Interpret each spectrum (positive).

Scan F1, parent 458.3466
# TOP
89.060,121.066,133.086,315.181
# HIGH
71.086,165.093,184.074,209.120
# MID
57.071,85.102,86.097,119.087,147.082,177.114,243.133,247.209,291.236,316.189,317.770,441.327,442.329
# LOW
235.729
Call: Unknown. Elutes at 319 s.

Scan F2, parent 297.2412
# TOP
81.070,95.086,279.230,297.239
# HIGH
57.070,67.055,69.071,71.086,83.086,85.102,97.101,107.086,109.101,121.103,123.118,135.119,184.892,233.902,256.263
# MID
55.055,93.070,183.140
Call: Tentative formulas, best first: C18H33O3+ 0.91. Assuming C18H33O3+: peaks explained: 279.230 C18H31O2+, 109.101 C8H13+, 97.101 C7H13+, 95.086 C7H11+, 81.070 C6H9+, 57.070 C4H9+. Neutral losses: H2O to 279.230. Elutes at 319 s.

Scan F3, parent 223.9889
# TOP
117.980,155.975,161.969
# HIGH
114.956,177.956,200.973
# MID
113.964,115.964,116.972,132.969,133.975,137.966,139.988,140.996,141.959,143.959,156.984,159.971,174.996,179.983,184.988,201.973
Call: Reads as inorganic or metal-containing ion. Estimated probability 0.80. Elutes at 319 s.

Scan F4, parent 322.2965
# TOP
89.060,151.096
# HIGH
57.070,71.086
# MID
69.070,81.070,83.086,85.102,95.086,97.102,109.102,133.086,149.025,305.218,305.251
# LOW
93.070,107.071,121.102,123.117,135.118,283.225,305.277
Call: Fragments: 151.096 C6H15O4+, 71.086 C5H11+, 57.070 C4H9+. [M+NH4]+ of C17H36O4; a weak lead is 2-[2-(2-undecoxyethoxy)ethoxy]ethanol, CCCCCCCCCCCOCCOCCOCCO or something close to it. Likely class: Organooxygen compounds. Estimated probability 0.68. Elutes at 320 s.
Possible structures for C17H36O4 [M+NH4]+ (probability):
  2-[2-(2-undecoxyethoxy)ethoxy]ethanol, CCCCCCCCCCCOCCOCCOCCO: 68%
  something else: 32%

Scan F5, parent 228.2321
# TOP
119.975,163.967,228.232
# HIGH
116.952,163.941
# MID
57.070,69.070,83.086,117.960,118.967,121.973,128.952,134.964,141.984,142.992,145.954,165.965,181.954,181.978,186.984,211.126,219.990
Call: Reads as inorganic or metal-containing ion. Estimated probability 0.80. Elutes at 320 s.

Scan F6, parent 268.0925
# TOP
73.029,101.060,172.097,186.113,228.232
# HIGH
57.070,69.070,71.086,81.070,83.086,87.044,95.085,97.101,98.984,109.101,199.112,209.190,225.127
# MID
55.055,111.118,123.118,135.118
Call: Not annotated. Elutes at 321 s.

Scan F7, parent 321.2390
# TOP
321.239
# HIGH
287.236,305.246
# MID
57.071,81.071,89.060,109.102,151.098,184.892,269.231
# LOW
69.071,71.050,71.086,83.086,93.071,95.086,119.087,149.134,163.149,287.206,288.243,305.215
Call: Assigned ions: 81.071 C6H9+, 57.071 C4H9+. Ion formula probably C18H34NaO3+. Elutes at 322 s.

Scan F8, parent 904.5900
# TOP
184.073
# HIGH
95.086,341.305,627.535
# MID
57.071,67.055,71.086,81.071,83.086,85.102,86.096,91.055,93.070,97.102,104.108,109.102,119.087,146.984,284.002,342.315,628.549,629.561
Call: Ion formula probably C47H87NO13P+. This ion alone may not settle the call. Estimated probability 0.85. Elutes at 323 s.

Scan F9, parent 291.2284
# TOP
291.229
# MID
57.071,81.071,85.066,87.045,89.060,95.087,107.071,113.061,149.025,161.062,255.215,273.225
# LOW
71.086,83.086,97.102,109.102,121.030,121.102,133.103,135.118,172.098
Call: The ion is C17H32NaO2+. This ion alone may not settle the call. Elutes at 325 s.

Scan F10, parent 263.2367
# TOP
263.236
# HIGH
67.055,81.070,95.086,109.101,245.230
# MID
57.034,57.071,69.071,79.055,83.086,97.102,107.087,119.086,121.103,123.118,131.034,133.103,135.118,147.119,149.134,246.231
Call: The ion is C18H31O+. This scan alone may not settle the call. Estimated probability 0.97. Elutes at 326 s.

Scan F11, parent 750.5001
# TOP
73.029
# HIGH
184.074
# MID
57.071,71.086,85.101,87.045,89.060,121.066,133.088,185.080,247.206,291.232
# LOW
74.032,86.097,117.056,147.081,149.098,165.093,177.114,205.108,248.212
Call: Fragment formulas: 73.029 C3H5O2+, 71.086 C5H11+. Likely formula C38H68O13 ([M+NH4]+, ion C38H72NO13+). Likely class: Phenol ethers. Estimated probability 0.83. Elutes at 327 s.
Possible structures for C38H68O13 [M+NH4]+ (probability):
  CCCCCCCCCc1ccc(OCCOCCOCCOCCOCCOCCOCCOCCOCCOCCOCCC(=O)O)cc1: 13%
  CCCCCCCCCc1ccc(OCCOCCOCCOCCOCCOCCOCCOCCOCCOCCOCC(=O)OC)cc1: 10%
  CCCCCCCCCc1ccc(OCCOCCOCCOCCOCCOCCOCCOCCOCCOCCOCCOC=O)cc1 (in silico): 10%
  something else: 67%

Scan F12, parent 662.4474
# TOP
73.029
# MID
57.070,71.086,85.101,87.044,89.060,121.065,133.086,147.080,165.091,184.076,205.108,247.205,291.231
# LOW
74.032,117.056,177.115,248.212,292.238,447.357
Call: Likely formula C34H60O11 ([M+NH4]+, ion C34H64NO11+). Likely class: Benzene and substituted derivatives. Estimated probability 0.89. Elutes at 328 s.
Possible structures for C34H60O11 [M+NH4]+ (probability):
  CCCCCCCCCc1ccc(OCCOCCOCCOCCOCCOCCOCCOCCOCCOC=O)cc1 (in silico): 14%
  CCCCCCCCCc1ccc(OCCOCCOCCOCCOCCOCCOCCOCCOCCC(=O)O)cc1: 13%
  CCCCCCCCCc1ccc(OCCOCCOCCOCCOCCOCCOCCOCCOCC(=O)OC)cc1: 5%
  something else: 68%

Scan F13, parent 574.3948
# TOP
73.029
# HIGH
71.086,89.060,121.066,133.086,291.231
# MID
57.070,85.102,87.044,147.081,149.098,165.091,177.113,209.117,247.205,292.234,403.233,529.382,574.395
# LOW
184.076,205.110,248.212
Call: Peaks explained: 133.086 C6H13O3+, 89.060 C4H9O2+, 73.029 C3H5O2+. [M+NH4]+ of C30H52O9; a weak lead is CCCCCCCCCc1ccc(OCCOCCOCCOCCOCCOCCOCCC(=O)O)cc1 or something close to it. Estimated probability 0.52. Elutes at 329 s.
Possible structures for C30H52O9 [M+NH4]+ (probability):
  CCCCCCCCCc1ccc(OCCOCCOCCOCCOCCOCCOCCC(=O)O)cc1: 21%
  CCCCCCCCCc1ccc(OCCOCCOCCOCCOCCOCCOCCOC=O)cc1 (in silico): 5%
  something else: 74%

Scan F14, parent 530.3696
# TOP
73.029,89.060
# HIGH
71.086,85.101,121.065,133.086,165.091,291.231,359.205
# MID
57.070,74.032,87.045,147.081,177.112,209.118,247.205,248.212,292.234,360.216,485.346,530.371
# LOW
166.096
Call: Fragments: 359.205 C18H31O7+, 291.231 C19H31O2+, 165.091 C10H13O2+, 121.065 C8H9O+, 73.029 C3H5O2+, 71.086 C5H11+. [M+NH4]+ of C28H48O8; a weak lead is CCCCCCCCc1ccc(OCCOCCOCCOCCOCCOCCOCC=O)cc1 or something close to it. Estimated probability 0.51. Elutes at 329 s.

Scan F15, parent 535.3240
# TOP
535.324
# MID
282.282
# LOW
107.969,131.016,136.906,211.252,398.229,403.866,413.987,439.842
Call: Ion formula probably C28H48NaO8+. This ion alone may not settle the call. Elutes at 330 s.

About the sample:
MS platform: Q Exactive
Preparation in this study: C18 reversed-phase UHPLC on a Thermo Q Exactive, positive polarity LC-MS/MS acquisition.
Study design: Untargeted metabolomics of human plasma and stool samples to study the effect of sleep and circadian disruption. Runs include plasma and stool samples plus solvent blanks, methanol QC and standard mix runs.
Sample: method: C18 RP-UHPLC, positive mode, Q Exactive; run type: standard
Project: ONR HumanStudy
MassIVE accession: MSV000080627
